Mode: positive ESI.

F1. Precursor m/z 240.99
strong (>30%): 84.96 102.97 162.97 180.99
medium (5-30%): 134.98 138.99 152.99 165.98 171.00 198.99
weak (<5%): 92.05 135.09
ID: Likely inorganic or metal-containing ion. (p = 0.80). tR 102 s.

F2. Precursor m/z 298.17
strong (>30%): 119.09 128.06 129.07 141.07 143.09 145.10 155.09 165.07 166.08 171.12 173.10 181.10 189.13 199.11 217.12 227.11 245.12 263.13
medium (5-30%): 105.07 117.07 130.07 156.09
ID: [M+NH4]+ of C15H20O5; best candidate, uncertain: C=C1C(=O)OC2C1C(O)CC1(C)C(O)CCC(C=O)C21. Likely class: Prenol lipids. (p = 0.64). tR 125 s.
Candidates for C15H20O5 [M+NH4]+, with the chance of each: C=C1C(=O)OC2C1C(O)CC1(C)C(O)CCC(C=O)C21: 0.64; C=C1C(=O)OC2CC3(C)C(O)CCC(C=O)C3C(O)C12: 0.19; C=C1C(=O)OC2CC3(C)C(O)CCC4C(O)OC(C12)C43: 0.03; none of these: 0.14

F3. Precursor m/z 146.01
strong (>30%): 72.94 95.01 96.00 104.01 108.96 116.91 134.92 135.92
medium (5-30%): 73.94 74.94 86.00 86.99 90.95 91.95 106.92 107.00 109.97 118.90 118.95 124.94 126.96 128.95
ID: Likely inorganic or metal-containing ion. A better scan would help confirm this. (p = 0.78). tR 121 s.

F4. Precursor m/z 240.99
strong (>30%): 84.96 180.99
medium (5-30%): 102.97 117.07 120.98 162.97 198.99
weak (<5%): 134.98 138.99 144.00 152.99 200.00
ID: Likely inorganic or metal-containing ion. (p = 0.80). tR 115 s.

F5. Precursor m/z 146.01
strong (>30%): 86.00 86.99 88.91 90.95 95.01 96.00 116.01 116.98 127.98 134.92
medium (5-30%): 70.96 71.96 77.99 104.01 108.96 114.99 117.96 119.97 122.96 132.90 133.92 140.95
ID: Likely inorganic or metal-containing ion. A better scan would help confirm this. (p = 0.70). tR 136 s.

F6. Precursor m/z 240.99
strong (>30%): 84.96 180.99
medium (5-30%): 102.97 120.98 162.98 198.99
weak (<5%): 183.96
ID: Likely inorganic or metal-containing ion. (p = 0.80). tR 142 s.

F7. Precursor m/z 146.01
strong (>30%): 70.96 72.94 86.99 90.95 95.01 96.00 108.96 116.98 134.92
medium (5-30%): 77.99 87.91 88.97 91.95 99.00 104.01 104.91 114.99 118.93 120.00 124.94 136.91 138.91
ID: Likely inorganic or metal-containing ion. A better scan would help confirm this. (p = 0.77). tR 107 s.

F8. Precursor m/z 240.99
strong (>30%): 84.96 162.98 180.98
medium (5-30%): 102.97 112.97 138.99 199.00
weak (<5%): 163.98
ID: Likely inorganic or metal-containing ion. (p = 0.80). tR 140 s.

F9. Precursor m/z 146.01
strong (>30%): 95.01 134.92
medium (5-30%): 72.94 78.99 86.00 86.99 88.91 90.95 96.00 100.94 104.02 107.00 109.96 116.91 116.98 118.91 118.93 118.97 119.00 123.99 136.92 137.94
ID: Likely inorganic or metal-containing ion. A better scan would help confirm this. (p = 0.72). tR 150 s.

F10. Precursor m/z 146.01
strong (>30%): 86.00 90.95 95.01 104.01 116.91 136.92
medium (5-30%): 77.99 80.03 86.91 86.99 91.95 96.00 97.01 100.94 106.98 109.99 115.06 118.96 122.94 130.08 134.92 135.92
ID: Likely inorganic or metal-containing ion. A better scan would help confirm this. (p = 0.69). tR 152 s.

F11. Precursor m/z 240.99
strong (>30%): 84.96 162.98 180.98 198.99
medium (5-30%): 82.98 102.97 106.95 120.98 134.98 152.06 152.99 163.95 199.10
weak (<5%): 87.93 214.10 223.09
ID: Likely inorganic or metal-containing ion. (p = 0.80). tR 134 s.

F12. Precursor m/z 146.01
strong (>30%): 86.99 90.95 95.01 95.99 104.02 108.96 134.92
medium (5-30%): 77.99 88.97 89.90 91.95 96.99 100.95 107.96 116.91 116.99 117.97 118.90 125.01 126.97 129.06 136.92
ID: Likely inorganic or metal-containing ion. A better scan would help confirm this. (p = 0.73). tR 105 s.

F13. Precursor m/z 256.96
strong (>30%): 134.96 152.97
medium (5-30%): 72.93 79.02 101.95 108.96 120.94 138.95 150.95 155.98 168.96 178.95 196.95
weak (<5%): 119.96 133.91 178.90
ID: Likely inorganic or metal-containing ion. (p = 0.80). tR 115 s.

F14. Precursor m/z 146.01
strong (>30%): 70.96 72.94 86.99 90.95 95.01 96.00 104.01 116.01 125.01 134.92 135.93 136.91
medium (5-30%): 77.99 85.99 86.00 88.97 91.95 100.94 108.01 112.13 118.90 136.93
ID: Likely inorganic or metal-containing ion. A better scan would help confirm this. (p = 0.76). tR 122 s.

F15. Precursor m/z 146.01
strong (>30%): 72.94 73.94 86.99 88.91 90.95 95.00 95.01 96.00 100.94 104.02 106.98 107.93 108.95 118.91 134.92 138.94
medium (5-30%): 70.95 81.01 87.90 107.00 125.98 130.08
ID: Likely inorganic or metal-containing ion. A better scan would help confirm this. (p = 0.74). tR 108 s.

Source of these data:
Acquired on: Maxis II HD Bruker q-TOF
Study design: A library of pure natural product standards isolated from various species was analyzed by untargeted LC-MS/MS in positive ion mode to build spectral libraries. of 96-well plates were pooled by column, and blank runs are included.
Run type: standard
Project: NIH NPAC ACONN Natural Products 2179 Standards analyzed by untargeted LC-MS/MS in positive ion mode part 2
